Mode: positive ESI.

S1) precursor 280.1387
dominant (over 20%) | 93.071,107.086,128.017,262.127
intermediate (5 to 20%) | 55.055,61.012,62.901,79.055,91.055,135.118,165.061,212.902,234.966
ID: Losses from the precursor: H2O to 262.127. By mass alone: 135.118 C10H15+, 107.086 C8H11+, 93.071 C7H9+, 91.055 C7H7+, 79.055 C6H7+. Retention time: 2.7 min.

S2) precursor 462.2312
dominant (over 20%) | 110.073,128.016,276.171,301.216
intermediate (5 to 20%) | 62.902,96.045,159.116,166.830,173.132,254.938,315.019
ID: By mass alone: 173.132 C13H17+, 159.116 C12H15+. Tentative formulas, best first: C25H36NO5S+, score 0.30. Retention time: 3.0 min.

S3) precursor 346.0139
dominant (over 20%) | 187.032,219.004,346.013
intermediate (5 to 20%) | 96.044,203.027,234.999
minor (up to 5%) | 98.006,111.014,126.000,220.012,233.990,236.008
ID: [M+H]+ of C15H11N3OS3; best candidate, uncertain: O=C1NC(c2cccs2)Nc2c1sc(=S)n2-c1ccccc1. This scan alone may not settle the call. Retention time: 2.5 min.
Candidates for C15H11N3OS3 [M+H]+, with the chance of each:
- O=C1NC(c2cccs2)Nc2c1sc(=S)n2-c1ccccc1: 0.60
- something else: 0.40

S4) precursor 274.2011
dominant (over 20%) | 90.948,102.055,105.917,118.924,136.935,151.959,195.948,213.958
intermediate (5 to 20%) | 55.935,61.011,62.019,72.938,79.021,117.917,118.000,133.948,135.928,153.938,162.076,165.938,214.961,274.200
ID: Reads as inorganic or metal-containing ion. Retention time: 2.6 min.

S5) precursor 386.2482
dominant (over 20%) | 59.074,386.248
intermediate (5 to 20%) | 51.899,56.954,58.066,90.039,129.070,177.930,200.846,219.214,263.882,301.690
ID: Tentative formulas, best first: C27H32NO+, score 0.55. Top candidate: [M+H]+ of C27H31NO. If C27H32NO+: fragment formulas: 129.070 C10H9+, 58.066 C3H8N+. Retention time: 3.9 min.

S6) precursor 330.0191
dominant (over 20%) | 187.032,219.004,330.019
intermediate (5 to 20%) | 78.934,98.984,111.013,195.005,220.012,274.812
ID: Best ion formula, uncertain: C15H12N3S3+. Retention time: 3.7 min.

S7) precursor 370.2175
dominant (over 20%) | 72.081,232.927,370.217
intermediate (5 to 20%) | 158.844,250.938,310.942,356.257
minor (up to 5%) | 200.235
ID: By mass alone: 72.081 C4H10N+. Tentative formulas, best first: C26H28NO+, score 0.15. Retention time: 3.9 min.

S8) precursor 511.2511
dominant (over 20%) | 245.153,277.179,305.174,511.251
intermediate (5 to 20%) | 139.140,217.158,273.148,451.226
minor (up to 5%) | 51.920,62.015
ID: Tentative formulas, best first: C21H39N2O12+, score 0.10. Retention time: 4.0 min.

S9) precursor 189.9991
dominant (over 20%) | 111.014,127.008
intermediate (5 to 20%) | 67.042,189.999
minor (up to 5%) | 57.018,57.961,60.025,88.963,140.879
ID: Best ion formula, uncertain: C6H8NO2S2+. Retention time: 2.8 min.
Candidates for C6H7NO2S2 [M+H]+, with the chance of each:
- 3-methylsulfonyl-1H-pyridine-2-thione, CS(=O)(=O)c1ccc[nH]c1=S: 0.25
- 5-methylsulfonyl-1H-pyridine-2-thione, CS(=O)(=O)c1ccc(=S)[nH]c1: 0.13
- CS(=O)(=O)c1c[nH]ccc1=S (in silico): 0.03
- something else: 0.59

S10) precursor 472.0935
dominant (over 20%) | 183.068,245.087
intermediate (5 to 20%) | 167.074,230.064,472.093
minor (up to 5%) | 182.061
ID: Tentative formulas, best first: C16H26NO11S2+, score 0.39. Retention time: 2.7 min.

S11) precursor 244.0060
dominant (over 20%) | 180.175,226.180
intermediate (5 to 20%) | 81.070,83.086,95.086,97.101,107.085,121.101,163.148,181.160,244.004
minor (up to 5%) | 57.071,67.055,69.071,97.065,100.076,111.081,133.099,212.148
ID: No confident match or formula. Retention time: 2.7 min.

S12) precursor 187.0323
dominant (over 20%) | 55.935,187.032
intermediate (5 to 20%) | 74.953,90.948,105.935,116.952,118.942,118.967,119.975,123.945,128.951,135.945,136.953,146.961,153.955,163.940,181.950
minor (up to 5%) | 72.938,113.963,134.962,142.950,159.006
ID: Best ion formula, uncertain: C10H7N2S+. Possibly formed in the source. Some main peaks are unassigned, so the spectrum may be mixed. Retention time: 2.5 min.

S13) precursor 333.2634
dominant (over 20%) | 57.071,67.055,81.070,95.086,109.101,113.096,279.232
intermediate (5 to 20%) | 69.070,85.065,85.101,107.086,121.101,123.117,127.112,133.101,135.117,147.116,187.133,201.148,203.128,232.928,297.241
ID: Losses from the precursor: 2 H2O to 297.241, 3 H2O to 279.232. Main product ions: 279.232 C18H31O2+, 109.101 C8H13+, 95.086 C7H11+, 81.070 C6H9+, 67.055 C5H7+, 57.071 C4H9+. Ion C18H37O5+, likely [M+H]+ of C18H36O5; structure open. Retention time: 3.4 min.
Candidates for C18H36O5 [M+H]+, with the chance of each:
- 9,11,12-trihydroxyoctadecanoic acid, CCCCCCC(O)C(O)CC(O)CCCCCCCC(=O)O: 0.09
- 10,11,12-trihydroxyoctadecanoic acid, CCCCCCC(O)C(O)C(O)CCCCCCCCC(=O)O: 0.06
- 9,10,12-trihydroxyoctadecanoic acid, CCCCCCC(O)CC(O)C(O)CCCCCCCC(=O)O: 0.05
- something else: 0.80

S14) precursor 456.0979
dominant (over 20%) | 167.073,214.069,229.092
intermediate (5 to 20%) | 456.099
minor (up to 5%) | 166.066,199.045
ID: Tentative formulas, best first: C19H22NO10S+, score 0.36. Retention time: 2.7 min.

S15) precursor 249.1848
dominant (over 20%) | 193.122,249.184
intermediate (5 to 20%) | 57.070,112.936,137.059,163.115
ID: Losses from the precursor: C4H8 to 193.122. [M+H]+ of C16H24O2, probably 3',5'-Bis(tert-butyl)-4'-hydroxyacetophenone, CC(=O)c1cc(C(C)(C)C)c(O)c(C(C)(C)C)c1. Retention time: 4.4 min.
Candidates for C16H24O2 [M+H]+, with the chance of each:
- 3',5'-Bis(tert-butyl)-4'-hydroxyacetophenone, CC(=O)c1cc(C(C)(C)C)c(O)c(C(C)(C)C)c1: 0.76
- 1-(3,5-ditert-butyl-2-hydroxyphenyl)ethanone, CC(=O)c1cc(C(C)(C)C)cc(C(C)(C)C)c1O: 0.03
- 7-tert-butyl-2,2,8-trimethyl-3,4-dihydrochromen-6-ol, Cc1c2c(cc(O)c1C(C)(C)C)CCC(C)(C)O2: 0.03
- something else: 0.18

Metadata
Instrument: LTQ Orbitrap
Preparation in this study: Pure compounds analysed by LC-MS/MS on an LTQ Orbitrap in positive ion mode.
Study design: A set of pure natural compounds isolated from various plant species by a company, run as standards for MS/MS spectral library building. No experimental comparison is designed.
Material: pure plant-isolated natural compound
Run type: standard
Method: LTQ Orbitrap, positive mode
Title: MSMS-Chooser-[PF078-Stds-01]
Repository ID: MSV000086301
